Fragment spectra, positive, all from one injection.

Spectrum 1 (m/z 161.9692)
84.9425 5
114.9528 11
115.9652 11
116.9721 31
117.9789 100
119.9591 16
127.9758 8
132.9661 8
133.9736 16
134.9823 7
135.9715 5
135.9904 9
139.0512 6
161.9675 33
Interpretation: Likely inorganic or metal-containing ion. Confidence 0.80. RT = 10.2 min

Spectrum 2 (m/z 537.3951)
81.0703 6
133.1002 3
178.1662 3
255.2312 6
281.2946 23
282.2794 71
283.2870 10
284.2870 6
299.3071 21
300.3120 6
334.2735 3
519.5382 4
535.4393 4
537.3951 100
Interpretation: Best ion formula, uncertain: C35H53O4+. A better scan would help confirm this. RT = 9.3 min

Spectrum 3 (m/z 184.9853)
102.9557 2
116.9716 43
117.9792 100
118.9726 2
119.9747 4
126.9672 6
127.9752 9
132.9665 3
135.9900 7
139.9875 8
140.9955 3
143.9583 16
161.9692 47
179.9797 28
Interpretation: Likely inorganic or metal-containing ion. Confidence 0.80. RT = 10.2 min

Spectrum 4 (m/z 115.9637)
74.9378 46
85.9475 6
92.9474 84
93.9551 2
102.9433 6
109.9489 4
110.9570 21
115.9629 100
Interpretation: Likely inorganic or metal-containing ion. Confidence 0.80. RT = 10.2 min

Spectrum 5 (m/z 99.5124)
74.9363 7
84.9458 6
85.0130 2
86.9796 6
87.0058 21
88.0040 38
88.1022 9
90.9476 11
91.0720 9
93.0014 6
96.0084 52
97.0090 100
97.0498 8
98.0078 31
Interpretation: Formula: undetermined. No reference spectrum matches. RT = 10.2 min

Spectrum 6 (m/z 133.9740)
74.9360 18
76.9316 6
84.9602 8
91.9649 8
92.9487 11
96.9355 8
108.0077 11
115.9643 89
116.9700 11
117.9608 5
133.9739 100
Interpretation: Likely inorganic or metal-containing ion. A better scan would help confirm this. Confidence 0.78. RT = 10.2 min

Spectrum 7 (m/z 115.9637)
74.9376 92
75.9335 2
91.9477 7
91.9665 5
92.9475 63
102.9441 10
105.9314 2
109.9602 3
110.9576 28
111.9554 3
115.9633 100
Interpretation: Likely inorganic or metal-containing ion. Confidence 0.80. RT = 10.2 min

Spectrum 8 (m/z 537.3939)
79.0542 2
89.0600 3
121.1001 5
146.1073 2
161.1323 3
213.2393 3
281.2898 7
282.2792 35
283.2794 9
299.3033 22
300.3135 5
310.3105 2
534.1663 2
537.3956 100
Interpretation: Best ion formula, uncertain: C35H53O4+. A better scan would help confirm this. RT = 9.3 min

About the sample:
Source: Homo sapiens
Mass spectrometer: maXis
Preparation in this study: Fecal swab heads extracted with 90% ethanol-water, sonicated, dried and resuspended; reverse-phase C18 UHPLC on Bruker Impact HD qTOF, positive ESI, data-dependent MS/MS.
Material: feces (swab extract)
Extract: 90% ethanol-water
Dataset: AMG Veg 500 09222016
